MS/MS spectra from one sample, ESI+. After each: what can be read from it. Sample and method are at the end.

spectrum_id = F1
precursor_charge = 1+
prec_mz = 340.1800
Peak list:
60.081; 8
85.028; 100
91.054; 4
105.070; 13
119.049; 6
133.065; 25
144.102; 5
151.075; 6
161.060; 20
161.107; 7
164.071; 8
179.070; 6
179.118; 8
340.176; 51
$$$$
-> By mass alone: 161.107 C10H13N2+, 105.070 C8H9+, 85.028 C4H5O2+, 60.081 C3H10N+. Often a marker: 85.028 (the acylcarnitine marker); isomers are possible. It comes off at 147 s.

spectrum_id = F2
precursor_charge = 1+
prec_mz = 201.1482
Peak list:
81.070; 25 "C6H9+"
95.085; 53 "C7H11+"
107.049; 28 "C7H7O+ loss of C4H14O2"
116.974; 34
119.085; 56 "C9H11+ loss of C2H10O3"
123.080; 60 "C8H11O+ loss of C3H10O2"
123.117; 61 "C9H15+ loss of C2H6O3"
132.969; 100
137.096; 33 "C9H13O+ loss of C2H8O2"
147.080; 30
150.980; 50
160.964; 30
165.091; 63
178.975; 39
$$$$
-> Ion formula probably C11H21O3+. Estimated probability 0.81. It comes off at 156 s.

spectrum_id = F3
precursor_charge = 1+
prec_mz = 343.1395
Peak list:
85.028; 22 "C4H5O2+"
93.070; 14 "C7H9+"
107.049; 48 "C7H7O+"
107.086; 16 "C8H11+"
109.065; 32 "C7H9O+"
121.065; 32 "C8H9O+"
121.101; 22 "C9H13+"
131.034; 7 "C5H7O4+"
131.085; 8 "C10H11+"
141.018; 10 "C6H5O4+"
149.096; 100 "C10H13O+"
150.055; 63
167.107; 21 "C10H15O2+"
168.066; 28
$$$$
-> Ion formula probably C16H23O8+. A better scan would help confirm this. Estimated probability 0.78. It comes off at 138 s.

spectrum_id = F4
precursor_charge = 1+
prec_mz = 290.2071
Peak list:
71.086; 5 "C5H11+"
83.060; 8 "C4H7N2+"
84.044; 14 "C4H6NO+"
86.096; 4
99.081; 7 "C6H11O+"
101.071; 6 "C4H9N2O+"
116.107; 12 "C6H14NO+"
129.066; 41 "C5H9N2O2+"
130.050; 100 "C5H8NO3+"
147.076; 35 "C5H11N2O3+"
227.138; 4 "C11H19N2O3+ loss of C2H9NO"
228.123; 11
245.096; 6
245.149; 22 "C11H21N2O4+ loss of C2H7N"
$$$$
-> Ion formula probably C13H28N3O4+. Estimated probability 0.60. It comes off at 135 s.

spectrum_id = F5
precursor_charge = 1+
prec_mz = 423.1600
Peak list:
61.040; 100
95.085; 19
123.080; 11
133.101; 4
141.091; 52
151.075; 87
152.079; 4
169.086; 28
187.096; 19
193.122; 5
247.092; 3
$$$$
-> Ranked ion formulas (unconfirmed): C16H27N2O11+ (98% of fragment height). Top candidate: [M+H]+ of C16H26N2O11. If C16H27N2O11+: main product ions: 193.122 C12H17O2+, 187.096 C9H15O4+, 169.086 C9H13O3+, 151.075 C9H11O2+, 141.091 C8H13O2+, 133.101 C10H13+, 123.080 C8H11O+, 95.085 C7H11+. It comes off at 158 s.

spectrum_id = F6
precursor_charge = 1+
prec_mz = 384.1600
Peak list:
104.053; 10 "C4H10NS+"
120.081; 100 "C8H10N+"
133.031; 6 "C5H9O2S+"
149.059; 21 "C9H9O2+"
149.096; 10 "C10H13O+"
150.058; 33 "C5H12NO2S+"
162.092; 13 "C10H12NO+"
191.085; 6
207.063; 6
207.114; 33 "C11H15N2O2+"
209.080; 9 "C11H13O4+"
209.114; 6
235.108; 18 "C12H15N2O3+"
237.091; 33
$$$$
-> Likely Phe-Ser-Met, CSCCC(NC(=O)C(CO)NC(=O)C(N)Cc1ccccc1)C(=O)O or a close isomer (C17H25N3O5S, [M+H]+). Class: Polypeptides. Estimated probability 0.73. It comes off at 129 s.
Structure candidates for C17H25N3O5S [M+H]+, most likely first: Phe-Ser-Met, CSCCC(NC(=O)C(CO)NC(=O)C(N)Cc1ccccc1)C(=O)O: 0.73; none of these: 0.27

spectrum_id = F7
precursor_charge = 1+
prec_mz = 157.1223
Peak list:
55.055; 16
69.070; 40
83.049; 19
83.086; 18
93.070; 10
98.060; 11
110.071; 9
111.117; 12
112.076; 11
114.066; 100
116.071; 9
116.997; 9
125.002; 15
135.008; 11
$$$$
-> C9H17O2+; most likely C9H16O2 as [M+H]+. No structure assigned. It comes off at 155 s.

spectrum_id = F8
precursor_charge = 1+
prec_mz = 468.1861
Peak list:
84.081; 11 "C5H10N+"
85.028; 4
98.984; 26
102.091; 45 "C5H12NO+"
123.044; 25 "C7H7O2+"
133.065; 6 "C9H9O+"
149.059; 4
191.071; 12 "C11H11O3+"
215.128; 4
274.144; 7 "C16H20NO3+"
292.154; 100 "C16H22NO4+"
$$$$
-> Ion formula probably C22H30NO10+. Estimated probability 0.67. It comes off at 165 s.

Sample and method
Organism or sample type: Homo sapiens
MS platform: Q Exactive
Preparation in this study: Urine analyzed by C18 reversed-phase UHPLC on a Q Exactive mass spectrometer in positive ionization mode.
Clinical group: type 1 diabetes
Method: C18 RP-UHPLC positive mode, Q Exactive
Material: urine
Dataset: SEED Grants - - Urine
